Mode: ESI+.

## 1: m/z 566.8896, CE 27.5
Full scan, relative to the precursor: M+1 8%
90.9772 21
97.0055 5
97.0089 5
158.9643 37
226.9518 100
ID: Likely inorganic or metal-containing ion. Confidence 0.80. Eluted at 9.2 min.

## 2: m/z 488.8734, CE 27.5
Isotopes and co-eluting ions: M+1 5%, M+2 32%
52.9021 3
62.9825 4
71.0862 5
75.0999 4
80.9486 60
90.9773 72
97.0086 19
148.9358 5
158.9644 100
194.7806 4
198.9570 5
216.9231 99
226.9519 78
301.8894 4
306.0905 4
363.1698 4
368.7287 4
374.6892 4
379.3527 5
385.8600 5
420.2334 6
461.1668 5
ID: Likely inorganic or metal-containing ion. Confidence 0.80. Eluted at 9.2 min.

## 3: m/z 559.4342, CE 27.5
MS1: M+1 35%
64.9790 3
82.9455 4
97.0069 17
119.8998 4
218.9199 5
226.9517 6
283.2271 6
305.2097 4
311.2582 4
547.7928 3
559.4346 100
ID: Ion formula probably C33H60NaO5+. A better scan would help confirm this. Eluted at 9.2 min.

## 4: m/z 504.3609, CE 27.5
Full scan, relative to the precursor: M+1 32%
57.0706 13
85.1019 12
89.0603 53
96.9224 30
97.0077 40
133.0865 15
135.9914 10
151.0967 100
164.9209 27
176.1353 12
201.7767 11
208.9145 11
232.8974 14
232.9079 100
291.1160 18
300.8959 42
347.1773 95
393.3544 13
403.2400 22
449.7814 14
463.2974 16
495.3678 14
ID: By mass alone: 133.0865 C6H13O3+, 89.0603 C4H9O2+, 85.1019 C6H13+. Often a marker: 133.0865 (polyethylene glycol unit), 89.0603 (polyethylene glycol unit); isomers are possible. Eluted at 9.2 min.

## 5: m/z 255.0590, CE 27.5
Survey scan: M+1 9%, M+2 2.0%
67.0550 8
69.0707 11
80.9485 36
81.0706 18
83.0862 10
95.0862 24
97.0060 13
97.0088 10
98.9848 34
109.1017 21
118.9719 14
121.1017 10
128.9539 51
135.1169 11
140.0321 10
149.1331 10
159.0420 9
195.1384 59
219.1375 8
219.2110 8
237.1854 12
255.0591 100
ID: No confident match or formula. Eluted at 9.3 min.

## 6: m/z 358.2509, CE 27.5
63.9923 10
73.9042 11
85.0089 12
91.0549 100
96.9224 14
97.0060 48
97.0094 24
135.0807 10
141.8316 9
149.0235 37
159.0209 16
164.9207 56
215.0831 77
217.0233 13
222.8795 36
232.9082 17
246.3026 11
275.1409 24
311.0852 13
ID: By mass alone: 135.0807 C9H11O+, 91.0549 C7H7+. Often a marker: 91.0549 (benzyl or tropylium); isomers are possible. The spectrum may be mixed. Eluted at 9.3 min.

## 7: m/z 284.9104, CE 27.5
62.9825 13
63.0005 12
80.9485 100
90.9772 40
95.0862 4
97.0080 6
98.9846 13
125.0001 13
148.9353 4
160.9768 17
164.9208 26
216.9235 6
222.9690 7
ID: Likely inorganic or metal-containing ion. Confidence 0.80. The spectrum may be mixed. Eluted at 9.3 min.

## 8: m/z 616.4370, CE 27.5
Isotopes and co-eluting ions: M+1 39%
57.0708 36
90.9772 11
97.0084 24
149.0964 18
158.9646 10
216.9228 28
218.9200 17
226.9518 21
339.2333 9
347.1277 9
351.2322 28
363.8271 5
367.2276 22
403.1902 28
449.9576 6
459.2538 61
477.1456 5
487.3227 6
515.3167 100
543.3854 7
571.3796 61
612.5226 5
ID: Mass differences fit C2H7N to 571.3796. By mass alone: 149.0964 C10H13O+. Eluted at 9.3 min.

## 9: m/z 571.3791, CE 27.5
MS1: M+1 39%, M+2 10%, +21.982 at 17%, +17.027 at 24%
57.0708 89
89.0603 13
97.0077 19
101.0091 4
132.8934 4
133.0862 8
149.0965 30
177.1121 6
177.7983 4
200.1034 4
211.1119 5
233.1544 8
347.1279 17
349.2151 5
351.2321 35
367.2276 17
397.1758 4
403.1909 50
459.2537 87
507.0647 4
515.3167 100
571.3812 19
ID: Ion formula probably C33H54NaO6+. What was isolated is the M+2 isotope of that ion. Eluted at 9.3 min.

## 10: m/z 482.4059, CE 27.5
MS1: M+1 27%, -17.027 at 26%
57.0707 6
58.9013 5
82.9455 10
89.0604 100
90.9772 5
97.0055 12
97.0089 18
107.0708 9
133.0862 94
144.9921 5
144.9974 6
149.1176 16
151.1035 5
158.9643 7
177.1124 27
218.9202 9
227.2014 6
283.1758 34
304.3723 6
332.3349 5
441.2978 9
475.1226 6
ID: Likely formula C25H52O7 ([M+NH4]+, ion C25H56NO7+). Confidence 0.88. Eluted at 9.3 min.
Structure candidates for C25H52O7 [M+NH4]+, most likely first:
  CCCCCCCCCCCCCOCCOCCOCCOCCOCCOCCO (0.27)
  CCCCCCCCCCCC(C)OCCOCCOCCOCCOCCOCCO (in silico) (0.08)
  none of these (0.65)
Peak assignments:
  m/z 283.1758 C12H27O7+
  m/z 227.2014 C14H27O2+
  m/z 149.1176 C7H17O3+
  m/z 107.0708 C4H11O3+
  m/z 57.0707 C4H9+

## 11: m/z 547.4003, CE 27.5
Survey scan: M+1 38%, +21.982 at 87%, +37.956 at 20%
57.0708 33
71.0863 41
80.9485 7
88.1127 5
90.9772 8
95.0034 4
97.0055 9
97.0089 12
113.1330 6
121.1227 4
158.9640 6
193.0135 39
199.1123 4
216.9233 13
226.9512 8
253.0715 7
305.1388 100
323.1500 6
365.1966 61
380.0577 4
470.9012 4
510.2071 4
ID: [M+H]+ of C33H54O6; a weak lead is trioctyl benzene-1,2,4-tricarboxylate, CCCCCCCCOC(=O)c1ccc(C(=O)OCCCCCCCC)c(C(=O)OCCCCCCCC)c1 or something close to it. Likely class: Benzene and substituted derivatives. Confidence 0.51. Eluted at 9.3 min.
Structure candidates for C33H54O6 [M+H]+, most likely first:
  Tris(2-ethylhexyl)trimellitate, CCCCC(CC)COC(=O)c1ccc(C(=O)OCC(CC)CCCC)c(C(=O)OCC(CC)CCCC)c1 (0.17)
  trioctyl benzene-1,2,4-tricarboxylate, CCCCCCCCOC(=O)c1ccc(C(=O)OCCCCCCCC)c(C(=O)OCCCCCCCC)c1 (0.17)
  tris(6-methylheptyl) benzene-1,2,4-tricarboxylate, CC(C)CCCCCOC(=O)c1ccc(C(=O)OCCCCCC(C)C)c(C(=O)OCCCCCC(C)C)c1 (0.11)
  none of these (0.55)
Peak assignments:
  m/z 365.1966 C20H29O6+
  m/z 323.1500 C17H23O6+
  m/z 305.1388 C17H21O5+
  m/z 253.0715 C12H13O6+
  m/z 193.0135 C9H5O5+
  m/z 113.1330 C8H17+
  m/z 71.0863 C5H11+
  m/z 57.0708 C4H9+

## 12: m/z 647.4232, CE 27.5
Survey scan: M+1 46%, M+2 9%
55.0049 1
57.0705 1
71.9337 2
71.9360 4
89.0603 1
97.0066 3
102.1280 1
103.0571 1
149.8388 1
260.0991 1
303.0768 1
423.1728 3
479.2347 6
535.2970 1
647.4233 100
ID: By mass alone: 102.1280 C6H16N+, 89.0603 C4H9O2+, 57.0705 C4H9+. Eluted at 9.3 min.

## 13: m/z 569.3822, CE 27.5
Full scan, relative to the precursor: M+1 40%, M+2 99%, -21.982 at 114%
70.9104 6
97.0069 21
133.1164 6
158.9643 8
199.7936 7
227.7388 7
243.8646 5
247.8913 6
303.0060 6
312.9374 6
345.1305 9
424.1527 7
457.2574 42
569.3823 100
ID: The ion is C33H54NaO6+. This ion alone may not settle the call. Eluted at 9.3 min.

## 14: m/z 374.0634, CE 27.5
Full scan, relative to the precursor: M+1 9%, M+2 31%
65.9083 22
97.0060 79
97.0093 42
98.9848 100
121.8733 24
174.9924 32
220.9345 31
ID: Likely inorganic or metal-containing ion. A better scan would help confirm this. Confidence 0.78. Eluted at 9.3 min.

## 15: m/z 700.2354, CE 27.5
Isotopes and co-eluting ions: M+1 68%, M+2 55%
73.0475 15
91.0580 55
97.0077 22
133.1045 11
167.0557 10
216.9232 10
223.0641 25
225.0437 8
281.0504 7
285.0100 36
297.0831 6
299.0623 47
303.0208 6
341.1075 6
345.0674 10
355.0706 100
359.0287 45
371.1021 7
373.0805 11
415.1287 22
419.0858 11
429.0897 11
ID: Likely siloxane background ion. Confidence 0.95. Eluted at 9.4 min.

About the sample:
Source: Homo sapiens
Acquired on: Thermo Q Exactive Orbitrap
Method: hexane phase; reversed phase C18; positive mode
Strain: TERT-hWA
Time: day 19
Extract: hexane phase
Material: Adipocyte spheroids
Treatment: adipogenic differentiation cocktail
Dataset: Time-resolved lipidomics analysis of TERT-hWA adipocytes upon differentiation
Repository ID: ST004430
